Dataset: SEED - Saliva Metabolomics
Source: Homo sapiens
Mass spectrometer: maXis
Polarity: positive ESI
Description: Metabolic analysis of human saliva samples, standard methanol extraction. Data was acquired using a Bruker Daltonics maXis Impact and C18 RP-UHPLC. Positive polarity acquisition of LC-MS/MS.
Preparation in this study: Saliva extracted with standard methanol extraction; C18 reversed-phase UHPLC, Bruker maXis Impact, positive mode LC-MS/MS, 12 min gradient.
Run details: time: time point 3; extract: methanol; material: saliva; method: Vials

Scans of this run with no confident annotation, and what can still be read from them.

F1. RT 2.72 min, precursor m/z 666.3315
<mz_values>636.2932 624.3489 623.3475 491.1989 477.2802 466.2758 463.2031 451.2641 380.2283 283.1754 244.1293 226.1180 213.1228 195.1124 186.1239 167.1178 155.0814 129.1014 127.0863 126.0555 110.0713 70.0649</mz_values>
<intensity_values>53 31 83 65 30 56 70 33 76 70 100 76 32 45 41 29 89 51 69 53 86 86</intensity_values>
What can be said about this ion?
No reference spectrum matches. No confident formula. Small ions: 70.0649 C4H8N+. Commonly read as 70.0649 (proline immonium), though other structures fit.

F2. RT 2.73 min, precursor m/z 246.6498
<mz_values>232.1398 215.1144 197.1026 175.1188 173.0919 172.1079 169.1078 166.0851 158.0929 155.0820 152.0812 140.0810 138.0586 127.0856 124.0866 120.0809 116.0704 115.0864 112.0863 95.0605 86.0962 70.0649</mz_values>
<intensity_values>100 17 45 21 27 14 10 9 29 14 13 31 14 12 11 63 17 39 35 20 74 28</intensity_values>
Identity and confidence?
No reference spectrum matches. No confident formula.

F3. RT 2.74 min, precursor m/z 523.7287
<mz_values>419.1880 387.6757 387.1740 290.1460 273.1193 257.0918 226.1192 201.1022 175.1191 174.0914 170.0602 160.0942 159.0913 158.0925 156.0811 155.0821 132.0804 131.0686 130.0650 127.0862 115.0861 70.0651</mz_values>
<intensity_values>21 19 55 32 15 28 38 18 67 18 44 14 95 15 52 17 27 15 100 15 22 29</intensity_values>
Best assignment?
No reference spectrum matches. No confident formula. Small ions: 158.0925 C6H12N3O2+, 156.0811 C11H10N+, 130.0650 C9H8N+, 115.0861 C5H11N2O+, 70.0651 C4H8N+. Commonly read as 130.0650 (indole methylene), 70.0651 (proline immonium), though other structures fit.

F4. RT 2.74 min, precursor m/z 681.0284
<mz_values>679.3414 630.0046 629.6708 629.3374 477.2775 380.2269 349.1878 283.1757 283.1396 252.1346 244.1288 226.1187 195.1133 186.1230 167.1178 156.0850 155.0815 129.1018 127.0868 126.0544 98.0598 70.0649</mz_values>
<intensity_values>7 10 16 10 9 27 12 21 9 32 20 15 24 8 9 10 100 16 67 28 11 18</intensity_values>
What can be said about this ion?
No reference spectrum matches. No confident formula. Small ions: 70.0649 C4H8N+. Commonly read as 70.0649 (proline immonium), though other structures fit.

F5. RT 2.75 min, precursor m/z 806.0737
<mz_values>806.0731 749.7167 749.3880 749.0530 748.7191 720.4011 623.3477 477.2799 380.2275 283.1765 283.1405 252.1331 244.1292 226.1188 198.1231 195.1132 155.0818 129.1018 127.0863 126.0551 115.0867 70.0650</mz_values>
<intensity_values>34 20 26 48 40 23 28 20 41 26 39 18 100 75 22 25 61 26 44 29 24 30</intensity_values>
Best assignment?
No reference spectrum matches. No confident formula. Small ions: 115.0867 C5H11N2O+, 70.0650 C4H8N+. Commonly read as 70.0650 (proline immonium), though other structures fit.

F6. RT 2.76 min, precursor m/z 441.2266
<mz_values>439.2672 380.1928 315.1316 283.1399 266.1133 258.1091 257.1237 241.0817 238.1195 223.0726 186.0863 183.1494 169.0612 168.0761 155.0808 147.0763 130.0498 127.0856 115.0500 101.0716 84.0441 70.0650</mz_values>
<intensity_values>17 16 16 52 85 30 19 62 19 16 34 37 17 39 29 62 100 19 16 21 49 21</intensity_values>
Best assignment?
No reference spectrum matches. No confident formula. Small ions: 147.0763 C5H11N2O3+, 130.0498 C5H8NO3+, 115.0500 C4H7N2O2+, 101.0716 C4H9N2O+, 84.0441 C4H6NO+, 70.0650 C4H8N+. Commonly read as 84.0441 (glutamate or glutamine fragment), 70.0650 (proline immonium), though other structures fit.

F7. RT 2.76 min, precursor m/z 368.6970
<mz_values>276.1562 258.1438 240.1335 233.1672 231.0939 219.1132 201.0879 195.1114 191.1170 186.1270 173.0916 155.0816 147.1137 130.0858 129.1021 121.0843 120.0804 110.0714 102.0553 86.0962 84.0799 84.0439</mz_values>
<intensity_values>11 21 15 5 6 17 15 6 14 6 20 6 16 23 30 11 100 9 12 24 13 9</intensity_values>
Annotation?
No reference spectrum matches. No confident formula. Small ions: 102.0553 C4H8NO2+, 86.0962 C5H12N+, 84.0799 C5H10N+. Commonly read as 86.0962 (leucine or isoleucine immonium), though other structures fit.

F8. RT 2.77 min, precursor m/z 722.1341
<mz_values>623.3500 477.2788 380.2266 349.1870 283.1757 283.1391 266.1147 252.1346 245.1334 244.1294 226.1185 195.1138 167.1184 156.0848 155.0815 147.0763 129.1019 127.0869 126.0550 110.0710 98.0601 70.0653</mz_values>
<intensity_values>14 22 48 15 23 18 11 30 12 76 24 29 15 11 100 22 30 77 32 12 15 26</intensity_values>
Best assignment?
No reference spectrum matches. No confident formula. Small ions: 147.0763 C5H11N2O3+, 110.0710 C5H8N3+, 70.0653 C4H8N+. Commonly read as 70.0653 (proline immonium), though other structures fit.

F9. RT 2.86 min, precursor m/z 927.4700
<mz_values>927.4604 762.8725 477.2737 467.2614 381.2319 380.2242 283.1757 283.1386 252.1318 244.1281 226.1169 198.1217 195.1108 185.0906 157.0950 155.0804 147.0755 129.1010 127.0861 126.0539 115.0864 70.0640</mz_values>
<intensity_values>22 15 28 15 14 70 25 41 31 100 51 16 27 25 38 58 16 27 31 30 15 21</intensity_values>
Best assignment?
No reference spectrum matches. No confident formula. Small ions: 115.0864 C5H11N2O+.

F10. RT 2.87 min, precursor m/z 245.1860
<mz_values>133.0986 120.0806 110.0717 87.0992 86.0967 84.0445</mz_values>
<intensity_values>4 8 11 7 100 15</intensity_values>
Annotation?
[M+H]+ of C12H24N2O3; probably H-Ile-Leu-OH, CCC(C)C(N)C(=O)NC(CC(C)C)C(=O)O or a near isomer. Class: Carboxylic acids and derivatives. (p = 0.77).
Chance of each structure for C12H24N2O3 [M+H]+: Leucylleucine, CC(C)CC(N)C(=O)NC(CC(C)C)C(=O)O (0.30); H-Leu-Ile-OH, CCC(C)C(NC(=O)C(N)CC(C)C)C(=O)O (0.08); H-Ile-Leu-OH, CCC(C)C(N)C(=O)NC(CC(C)C)C(=O)O (0.06); Isoleucylisoleucine, CCC(C)C(N)C(=O)NC(C(=O)O)C(C)CC (0.04); none of these (0.52)
Fragment ions: 84.0445 C4H6NO+; 86.0967 C5H12N+; 120.0806 C8H10N+; 133.0986 C5H13N2O2+

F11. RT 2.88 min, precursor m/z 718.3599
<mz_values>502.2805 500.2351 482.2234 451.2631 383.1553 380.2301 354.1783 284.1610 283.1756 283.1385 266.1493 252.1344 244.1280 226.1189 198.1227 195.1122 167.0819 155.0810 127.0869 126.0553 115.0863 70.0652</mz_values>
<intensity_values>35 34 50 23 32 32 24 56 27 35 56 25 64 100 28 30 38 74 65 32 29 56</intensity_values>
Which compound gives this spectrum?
Tentative composition C30H52N7O13+. This scan alone may not settle the call. (p = 0.72).
Fragment ions: 70.0652 C4H8N+; 115.0863 C5H11N2O+; 126.0553 C6H8NO2+; 127.0869 C6H11N2O+; 167.0819 C8H11N2O2+; 198.1227 C7H14N6O+•; 226.1189 C10H16N3O3+; 244.1280 C8H16N6O3+•; 252.1344 C12H18N3O3+; 451.2631 C27H35N2O4+

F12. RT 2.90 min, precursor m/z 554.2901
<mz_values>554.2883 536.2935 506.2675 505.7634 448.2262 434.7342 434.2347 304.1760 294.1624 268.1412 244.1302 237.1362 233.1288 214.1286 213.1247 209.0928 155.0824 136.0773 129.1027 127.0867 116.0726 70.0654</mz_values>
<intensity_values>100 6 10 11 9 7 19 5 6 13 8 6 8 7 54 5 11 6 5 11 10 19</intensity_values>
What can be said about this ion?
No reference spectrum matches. No confident formula. Small ions: 136.0773 C8H10NO+, 70.0654 C4H8N+. Commonly read as 70.0654 (proline immonium), though other structures fit.

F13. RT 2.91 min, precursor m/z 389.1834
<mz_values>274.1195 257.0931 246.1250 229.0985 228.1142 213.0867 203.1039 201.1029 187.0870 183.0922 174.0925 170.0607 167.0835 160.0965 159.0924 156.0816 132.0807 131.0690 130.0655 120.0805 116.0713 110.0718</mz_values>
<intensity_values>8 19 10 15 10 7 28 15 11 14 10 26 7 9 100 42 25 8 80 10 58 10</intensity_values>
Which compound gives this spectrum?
[M+H]+ of C19H24N4O5; probably NC(Cc1c[nH]c2ccccc12)C(=O)NC(CO)C(=O)N1CCCC1C(=O)O or a near isomer. Class: Carboxylic acids and derivatives. (p = 0.78).
Chance of each structure for C19H24N4O5 [M+H]+: NC(Cc1c[nH]c2ccccc12)C(=O)NC(CO)C(=O)N1CCCC1C(=O)O (0.78); none of these (0.22)
Fragment ions: 110.0718 C5H8N3+; 116.0713 C5H10NO2+; 120.0805 C8H10N+; 130.0655 C9H8N+; 132.0807 C9H10N+; 156.0816 C11H10N+; 159.0924 C10H11N2+; 170.0607 C11H8NO+; 174.0925 C11H12NO+; 183.0922 C12H11N2+; 187.0870 C11H11N2O+; 201.1029 C12H13N2O+; 203.1039 C8H15N2O4+; 213.0867 C9H13N2O4+; 228.1142 C13H14N3O+; 229.0985 C13H13N2O2+; 246.1250 C13H16N3O2+; 257.0931 C14H13N2O3+; 274.1195 C14H16N3O3+

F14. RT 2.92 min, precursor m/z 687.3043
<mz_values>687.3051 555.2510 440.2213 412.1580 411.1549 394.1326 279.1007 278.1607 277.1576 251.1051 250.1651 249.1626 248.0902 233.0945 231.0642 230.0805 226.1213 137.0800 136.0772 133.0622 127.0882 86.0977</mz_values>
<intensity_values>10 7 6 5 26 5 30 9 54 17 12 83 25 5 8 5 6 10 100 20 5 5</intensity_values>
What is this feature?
C32H43N6O11+; most likely C32H42N6O11 as [M+H]+. No structure assigned. This scan alone may not settle the call. (p = 0.74).
Chance of each structure for C32H42N6O11 [M+H]+: CC(C)CC(NC(=O)C(N)Cc1ccc(O)cc1)C(=O)NC(Cc1ccc(O)cc1)C(=O)NC(CC(=O)O)C(=O)NC(CC(N)=O)C(=O)O (0.30); CCC(C)C(NC(=O)C(N)Cc1ccc(O)cc1)C(=O)NC(Cc1ccc(O)cc1)C(=O)NC(CC(=O)O)C(=O)NC(CC(N)=O)C(=O)O (in silico) (0.03); none of these (0.67)
Fragment ions: 86.0977 C5H12N+; 127.0882 C6H11N2O+; 133.0622 C4H9N2O3+; 136.0772 C8H10NO+; 231.0642 C9H7N6O2+; 233.0945 C12H13N2O3+; 394.1326 C22H20NO6+; 687.3051 C32H43N6O11+ (precursor)

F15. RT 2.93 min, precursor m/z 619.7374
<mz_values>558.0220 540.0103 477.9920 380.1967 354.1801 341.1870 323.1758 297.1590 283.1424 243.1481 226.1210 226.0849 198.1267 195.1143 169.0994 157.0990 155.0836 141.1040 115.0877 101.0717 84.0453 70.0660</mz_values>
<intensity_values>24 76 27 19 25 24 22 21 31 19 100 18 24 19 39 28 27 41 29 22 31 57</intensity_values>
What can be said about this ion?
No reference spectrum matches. No confident formula. Small ions: 115.0877 C5H11N2O+, 101.0717 C4H9N2O+, 84.0453 C4H6NO+, 70.0660 C4H8N+. Commonly read as 84.0453 (glutamate or glutamine fragment), 70.0660 (proline immonium), though other structures fit.

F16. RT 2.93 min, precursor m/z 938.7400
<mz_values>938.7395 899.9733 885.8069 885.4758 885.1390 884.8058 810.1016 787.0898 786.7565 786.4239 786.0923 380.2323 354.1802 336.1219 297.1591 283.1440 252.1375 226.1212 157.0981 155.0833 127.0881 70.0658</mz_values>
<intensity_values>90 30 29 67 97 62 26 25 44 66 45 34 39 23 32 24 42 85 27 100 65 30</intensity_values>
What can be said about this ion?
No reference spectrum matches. No confident formula. Small ions: 127.0881 C6H11N2O+, 70.0658 C4H8N+. Commonly read as 70.0658 (proline immonium), though other structures fit.

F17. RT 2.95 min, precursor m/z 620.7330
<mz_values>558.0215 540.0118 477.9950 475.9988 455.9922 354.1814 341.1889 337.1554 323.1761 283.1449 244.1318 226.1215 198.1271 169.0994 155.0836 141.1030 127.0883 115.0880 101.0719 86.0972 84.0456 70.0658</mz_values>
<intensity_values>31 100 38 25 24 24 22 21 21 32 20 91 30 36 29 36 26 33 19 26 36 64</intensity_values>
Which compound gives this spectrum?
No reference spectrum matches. No confident formula. Small ions: 115.0880 C5H11N2O+, 101.0719 C4H9N2O+, 86.0972 C5H12N+, 84.0456 C4H6NO+, 70.0658 C4H8N+. Commonly read as 86.0972 (leucine or isoleucine immonium), 84.0456 (glutamate or glutamine fragment), 70.0658 (proline immonium), though other structures fit.

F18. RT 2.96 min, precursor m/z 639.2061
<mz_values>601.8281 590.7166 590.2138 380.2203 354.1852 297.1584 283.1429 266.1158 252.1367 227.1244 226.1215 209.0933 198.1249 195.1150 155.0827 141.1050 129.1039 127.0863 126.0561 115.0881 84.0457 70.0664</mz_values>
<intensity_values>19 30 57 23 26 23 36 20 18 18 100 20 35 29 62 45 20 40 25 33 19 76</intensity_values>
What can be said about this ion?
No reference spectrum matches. No confident formula. Small ions: 126.0561 C6H8NO2+, 115.0881 C5H11N2O+, 84.0457 C4H6NO+, 70.0664 C4H8N+. Commonly read as 84.0457 (glutamate or glutamine fragment), 70.0664 (proline immonium), though other structures fit.

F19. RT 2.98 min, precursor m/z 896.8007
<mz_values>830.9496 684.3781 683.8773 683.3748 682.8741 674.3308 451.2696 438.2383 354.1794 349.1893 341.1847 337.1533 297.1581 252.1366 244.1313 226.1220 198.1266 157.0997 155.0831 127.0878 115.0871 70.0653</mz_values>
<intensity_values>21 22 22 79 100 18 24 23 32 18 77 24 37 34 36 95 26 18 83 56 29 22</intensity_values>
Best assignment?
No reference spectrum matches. No confident formula. Small ions: 127.0878 C6H11N2O+, 115.0871 C5H11N2O+, 70.0653 C4H8N+. Commonly read as 70.0653 (proline immonium), though other structures fit.

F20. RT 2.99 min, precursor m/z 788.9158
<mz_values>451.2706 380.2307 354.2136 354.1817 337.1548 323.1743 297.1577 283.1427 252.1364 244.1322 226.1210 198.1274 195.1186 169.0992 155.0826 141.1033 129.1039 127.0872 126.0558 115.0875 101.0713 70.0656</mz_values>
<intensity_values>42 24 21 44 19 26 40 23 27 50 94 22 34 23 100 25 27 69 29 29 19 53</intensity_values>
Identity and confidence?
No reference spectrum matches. No confident formula. Small ions: 141.1033 C7H13N2O+, 126.0558 C6H8NO2+, 115.0875 C5H11N2O+, 101.0713 C4H9N2O+, 70.0656 C4H8N+. Commonly read as 70.0656 (proline immonium), though other structures fit.

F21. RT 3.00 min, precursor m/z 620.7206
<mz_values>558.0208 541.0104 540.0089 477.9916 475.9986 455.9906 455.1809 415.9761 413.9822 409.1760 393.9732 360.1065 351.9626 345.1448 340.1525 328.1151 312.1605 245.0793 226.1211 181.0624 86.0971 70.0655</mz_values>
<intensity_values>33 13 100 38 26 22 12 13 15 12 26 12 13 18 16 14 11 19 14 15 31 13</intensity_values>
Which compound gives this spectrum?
Reads as inorganic or metal-containing ion. This scan alone may not settle the call. (p = 0.68)

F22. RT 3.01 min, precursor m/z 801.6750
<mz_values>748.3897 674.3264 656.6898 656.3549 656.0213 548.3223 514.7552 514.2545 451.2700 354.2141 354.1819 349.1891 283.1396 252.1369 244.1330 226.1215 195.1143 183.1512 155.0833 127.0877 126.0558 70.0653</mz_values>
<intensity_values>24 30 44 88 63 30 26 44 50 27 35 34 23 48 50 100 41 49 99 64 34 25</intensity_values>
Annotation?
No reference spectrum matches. No confident formula. Small ions: 127.0877 C6H11N2O+, 126.0558 C6H8NO2+, 70.0653 C4H8N+. Commonly read as 70.0653 (proline immonium), though other structures fit.
